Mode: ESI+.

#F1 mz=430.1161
95.0497 / 20 = C6H7O+
157.0175 / 20 = C6H6ClN2O+
169.0174 / 100 = C7H6ClN2O+
175.0279 / 45 = C6H8ClN2O2+
187.0280 / 70 = C7H8ClN2O2+
217.0383 / 13 = C8H10ClN2O3+
218.0127 / 19 = C10H5ClN3O+
231.0540 / 15 = C9H12ClN2O3+
236.0229 / 35 = C10H7ClN3O2+
251.0586 / 44 = C12H12ClN2O2+
269.0696 / 97 = C12H14ClN2O3+
287.0806 / 53 = C12H16ClN2O4+
318.0655 / 14 = C15H13ClN3O3+
430.1192 / 15 = C21H21ClN3O5+ (precursor)
Interpretation: Ion formula probably C21H21ClN3O5+. RT = 10.0 min

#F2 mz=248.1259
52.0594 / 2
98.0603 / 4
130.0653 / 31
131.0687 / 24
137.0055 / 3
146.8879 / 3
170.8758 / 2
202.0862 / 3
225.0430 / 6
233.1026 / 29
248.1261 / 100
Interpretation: Low-mass fragments fit 98.0603 C5H8NO+. No confident formula. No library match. RT = 10.3 min

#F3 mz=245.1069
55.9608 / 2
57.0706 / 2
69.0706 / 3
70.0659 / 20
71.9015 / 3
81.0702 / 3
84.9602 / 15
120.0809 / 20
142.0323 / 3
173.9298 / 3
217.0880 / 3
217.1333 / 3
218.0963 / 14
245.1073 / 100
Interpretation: Likely formula C17H12N2 ([M+H]+, ion C17H13N2+). RT = 10.1 min

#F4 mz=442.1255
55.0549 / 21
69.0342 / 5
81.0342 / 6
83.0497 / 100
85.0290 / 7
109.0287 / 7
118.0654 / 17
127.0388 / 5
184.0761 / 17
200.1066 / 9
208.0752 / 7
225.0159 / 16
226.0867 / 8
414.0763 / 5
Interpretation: Low-mass fragments fit 118.0654 C8H8N+, 109.0287 C6H5O2+, 85.0290 C4H5O2+, 83.0497 C5H7O+, 81.0342 C5H5O+, 69.0342 C4H5O+, 55.0549 C4H7+. Candidate ion formulas, none certain: C16H25N3NaO8S+ (82% of fragment height). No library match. RT = 9.5 min

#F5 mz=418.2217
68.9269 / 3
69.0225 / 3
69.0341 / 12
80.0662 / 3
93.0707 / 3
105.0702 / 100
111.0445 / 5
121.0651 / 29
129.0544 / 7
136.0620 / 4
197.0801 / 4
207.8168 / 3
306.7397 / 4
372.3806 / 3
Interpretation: Candidate ion formulas, none certain: C23H32NO6+ (64% of fragment height). If C23H32NO6+: assigned ions: 129.0544 C6H9O3+, 121.0651 C8H9O+, 111.0445 C6H7O2+, 105.0702 C8H9+, 69.0341 C4H5O+. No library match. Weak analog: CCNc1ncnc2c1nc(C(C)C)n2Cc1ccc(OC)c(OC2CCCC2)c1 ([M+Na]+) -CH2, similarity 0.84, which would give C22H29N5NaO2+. RT = 12.7 min

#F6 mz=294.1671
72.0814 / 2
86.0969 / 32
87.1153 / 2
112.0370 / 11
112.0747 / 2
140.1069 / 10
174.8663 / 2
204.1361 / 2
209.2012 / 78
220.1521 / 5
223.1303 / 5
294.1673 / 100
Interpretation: Low-mass fragments fit 140.1069 C8H14NO+, 86.0969 C5H12N+. No confident formula. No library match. RT = 8.6 min

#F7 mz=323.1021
61.0660 / 4
86.0972 / 6
263.0814 / 100 = C16H11N2O2+ loss of C2H4O2
278.7337 / 6
281.0921 / 94 = C16H13N2O3+ loss of C2H2O
300.0631 / 8
309.0868 / 70 = C17H13N2O4+ loss of CH2
323.1041 / 10 = C18H15N2O4+ (precursor)
Interpretation: [M+H]+ of C18H14N2O4; best candidate, uncertain: COC(=O)c1cc2c([nH]c3ccccc32)c(-c2ccc(CO)o2)n1. RT = 11.4 min.
Chance of each structure for C18H14N2O4 [M+H]+: COC(=O)c1cc2c([nH]c3ccccc32)c(-c2ccc(CO)o2)n1 0.64 | none of these 0.36

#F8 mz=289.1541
70.0657 / 5 = C4H8N+
81.0706 / 6 = C6H9+
113.0874 / 4
171.0915 / 5 = C11H11N2+
172.0960 / 6
188.0699 / 8
211.1226 / 12 = C14H15N2+ loss of C2H6O3
212.1071 / 11 = C14H14NO+ loss of C2H7NO2
228.1370 / 5
229.1331 / 29 = C14H17N2O+ loss of C2H4O2
230.1174 / 100 = C14H16NO2+ loss of C2H5NO
247.1449 / 38 = C14H19N2O2+ loss of C2H2O
271.1442 / 7 = C16H19N2O2+ loss of H2O
271.1726 / 7
Interpretation: Likely formula C16H20N2O3 ([M+H]+, ion C16H21N2O3+). RT = 9.4 min.
Chance of each structure for C16H20N2O3 [M+H]+: COc1ccc2c(c1)c(CCNC(C)=O)cn2CC1CO1 0.36 | none of these 0.64

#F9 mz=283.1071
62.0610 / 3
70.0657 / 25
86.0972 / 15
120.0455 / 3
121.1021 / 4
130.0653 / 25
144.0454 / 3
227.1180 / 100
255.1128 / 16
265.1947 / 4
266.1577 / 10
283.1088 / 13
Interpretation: Mass differences fit CO to 255.1128. Low-mass fragments fit 130.0653 C9H8N+, 86.0972 C5H12N+, 70.0657 C4H8N+. Candidate ion formulas, none certain: C16H15N2O3+ (69% of fragment height). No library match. RT = 10.1 min

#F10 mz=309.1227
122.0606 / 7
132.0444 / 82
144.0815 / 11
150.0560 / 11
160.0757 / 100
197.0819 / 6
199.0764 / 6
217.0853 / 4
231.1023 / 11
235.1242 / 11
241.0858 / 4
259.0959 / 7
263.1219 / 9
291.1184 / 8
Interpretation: Low-mass fragments fit 144.0815 C10H10N+, 122.0606 C7H8NO+. Candidate ion formulas, none certain: C18H17N2O3+ (69% of fragment height). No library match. RT = 11.1 min

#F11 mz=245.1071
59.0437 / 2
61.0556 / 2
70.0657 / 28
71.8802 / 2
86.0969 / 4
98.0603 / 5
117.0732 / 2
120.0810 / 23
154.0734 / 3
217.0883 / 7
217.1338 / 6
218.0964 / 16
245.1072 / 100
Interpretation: Likely formula C17H12N2 ([M+H]+, ion C17H13N2+). RT = 8.8 min

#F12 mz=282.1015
62.0607 / 7 = C2H8NO+
69.0705 / 28 = C5H9+
84.0814 / 3
86.0970 / 6 = C5H12N+
120.0446 / 9 = C7H6NO+
152.0569 / 6 = C5H6N5O+
183.9362 / 2
210.2511 / 2
214.0393 / 100 = C6H8N5O2S+ loss of C5H8
226.0396 / 22 = C7H8N5O2S+ loss of C4H8
282.1023 / 5 = C11H16N5O2S+ (precursor)
Interpretation: Ion formula probably C11H16N5O2S+. RT = 9.0 min

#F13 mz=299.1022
57.0709 / 4 = C4H9+
58.0165 / 4
67.0685 / 4
69.0706 / 4 = C5H9+
124.0822 / 4
223.0875 / 13 = C14H11N2O+ loss of C2H4O3
229.0603 / 9 = C12H9N2O3+ loss of C4H6O
251.0811 / 94 = C15H11N2O2+ loss of CH4O2
267.0762 / 100 = C15H11N2O3+ loss of CH4O
267.1042 / 5
281.0518 / 13
283.0283 / 6
299.1033 / 14 = C16H15N2O4+ (precursor)
Interpretation: Likely formula C16H14N2O4 ([M+H]+, ion C16H15N2O4+). RT = 10.9 min

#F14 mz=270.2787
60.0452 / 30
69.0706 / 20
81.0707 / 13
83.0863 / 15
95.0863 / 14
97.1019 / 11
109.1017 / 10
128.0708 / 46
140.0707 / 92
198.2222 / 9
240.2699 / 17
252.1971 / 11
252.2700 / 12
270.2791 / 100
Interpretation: Composition C17H36NO+; not identified further. RT = 14.7 min

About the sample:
Species: Caenorhabditis elegans
Acquired on: Q Exactive HF
This injection: material: spent medium (exo-metabolome); genotype: wild type (N2); method: MS2 acquisition: inc1
Title: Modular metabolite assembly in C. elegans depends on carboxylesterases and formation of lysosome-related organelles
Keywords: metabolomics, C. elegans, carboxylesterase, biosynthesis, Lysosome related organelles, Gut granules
